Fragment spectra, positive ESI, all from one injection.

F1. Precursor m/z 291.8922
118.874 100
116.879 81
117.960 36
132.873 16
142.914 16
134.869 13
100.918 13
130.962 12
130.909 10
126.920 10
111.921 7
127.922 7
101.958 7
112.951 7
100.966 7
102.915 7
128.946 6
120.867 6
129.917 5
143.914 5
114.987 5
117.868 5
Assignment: Reads as inorganic or metal-containing ion. (p = 0.80). Elutes at 35.7 min.

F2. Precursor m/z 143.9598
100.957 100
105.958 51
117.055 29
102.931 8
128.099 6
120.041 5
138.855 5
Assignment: Reads as inorganic or metal-containing ion. (p = 0.65). Elutes at 25.6 min.

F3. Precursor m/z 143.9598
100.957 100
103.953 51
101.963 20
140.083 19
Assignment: Reads as inorganic or metal-containing ion. (p = 0.65). Elutes at 31.6 min.

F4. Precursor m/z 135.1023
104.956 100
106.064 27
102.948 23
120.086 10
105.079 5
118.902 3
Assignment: Best ion formula, uncertain: C6H15O3+. Some main peaks are unassigned, so the spectrum may be mixed. Elutes at 26.3 min.

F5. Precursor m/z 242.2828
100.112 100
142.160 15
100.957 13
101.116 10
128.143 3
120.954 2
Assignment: Unknown. Elutes at 26.1 min.

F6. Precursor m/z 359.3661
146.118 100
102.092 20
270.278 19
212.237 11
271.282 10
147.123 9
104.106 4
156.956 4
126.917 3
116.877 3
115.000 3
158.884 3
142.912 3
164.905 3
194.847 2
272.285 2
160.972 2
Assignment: Unassigned. Elutes at 32.7 min.

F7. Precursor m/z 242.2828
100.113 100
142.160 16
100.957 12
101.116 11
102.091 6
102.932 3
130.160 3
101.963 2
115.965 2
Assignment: Unknown. Elutes at 33.8 min.

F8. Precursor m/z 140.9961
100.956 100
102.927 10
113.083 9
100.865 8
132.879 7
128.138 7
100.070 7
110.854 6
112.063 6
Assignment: Reads as inorganic or metal-containing ion. (p = 0.65). Elutes at 34.4 min.

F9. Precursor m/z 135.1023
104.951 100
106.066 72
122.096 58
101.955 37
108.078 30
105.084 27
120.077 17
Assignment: Best ion formula, uncertain: C6H15O3+. Some main peaks are unassigned, so the spectrum may be mixed. Elutes at 31.5 min.

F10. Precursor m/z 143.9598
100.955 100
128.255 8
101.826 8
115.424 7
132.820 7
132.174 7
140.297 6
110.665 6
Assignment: Reads as inorganic or metal-containing ion. A better scan would help confirm this. (p = 0.78). Elutes at 34.0 min.

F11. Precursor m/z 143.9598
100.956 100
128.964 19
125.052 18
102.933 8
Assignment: Reads as inorganic or metal-containing ion. (p = 0.65). Elutes at 33.1 min.

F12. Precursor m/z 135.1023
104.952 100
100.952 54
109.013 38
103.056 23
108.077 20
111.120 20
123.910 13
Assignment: Best ion formula, uncertain: C6H15O3+. Some main peaks are unassigned, so the spectrum may be mixed. Elutes at 30.2 min.

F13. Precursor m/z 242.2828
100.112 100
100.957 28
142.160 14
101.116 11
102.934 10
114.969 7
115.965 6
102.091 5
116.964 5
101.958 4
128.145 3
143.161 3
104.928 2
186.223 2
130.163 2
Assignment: Unassigned. Elutes at 35.4 min.

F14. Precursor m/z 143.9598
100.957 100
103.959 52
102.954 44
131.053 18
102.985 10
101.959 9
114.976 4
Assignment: Reads as inorganic or metal-containing ion. (p = 0.80). Elutes at 28.6 min.

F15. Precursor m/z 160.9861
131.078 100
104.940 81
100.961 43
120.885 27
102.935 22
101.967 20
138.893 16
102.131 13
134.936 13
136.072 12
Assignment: Reads as inorganic or metal-containing ion. (p = 0.65). Elutes at 26.3 min.

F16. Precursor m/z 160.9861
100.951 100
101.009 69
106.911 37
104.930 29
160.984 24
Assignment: Reads as inorganic or metal-containing ion. (p = 0.65). Elutes at 32.7 min.

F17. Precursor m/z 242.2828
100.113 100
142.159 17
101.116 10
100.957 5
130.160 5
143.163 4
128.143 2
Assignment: Unassigned. Elutes at 26.5 min.

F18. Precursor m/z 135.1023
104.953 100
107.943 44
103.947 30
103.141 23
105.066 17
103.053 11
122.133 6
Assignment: Best ion formula, uncertain: C6H15O3+. Some main peaks are unassigned, so the spectrum may be mixed. Elutes at 25.6 min.

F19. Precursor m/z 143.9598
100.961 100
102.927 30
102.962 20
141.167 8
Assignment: Reads as inorganic or metal-containing ion. (p = 0.65). Elutes at 27.4 min.

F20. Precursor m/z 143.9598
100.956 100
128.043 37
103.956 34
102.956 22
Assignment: Reads as inorganic or metal-containing ion. (p = 0.65). Elutes at 30.8 min.

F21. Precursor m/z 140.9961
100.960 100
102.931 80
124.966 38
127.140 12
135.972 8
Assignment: Reads as inorganic or metal-containing ion. (p = 0.80). Elutes at 34.8 min.

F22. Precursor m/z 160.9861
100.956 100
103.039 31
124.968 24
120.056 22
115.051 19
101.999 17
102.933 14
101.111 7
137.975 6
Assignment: Unknown. Elutes at 25.6 min.

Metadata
Mass spectrometer: 6530 QTOF/MS
Run type: blank
Title: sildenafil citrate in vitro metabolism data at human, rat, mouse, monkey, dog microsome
Tags: sildenafil, liver microsome, metabolite, metabolism
Accession: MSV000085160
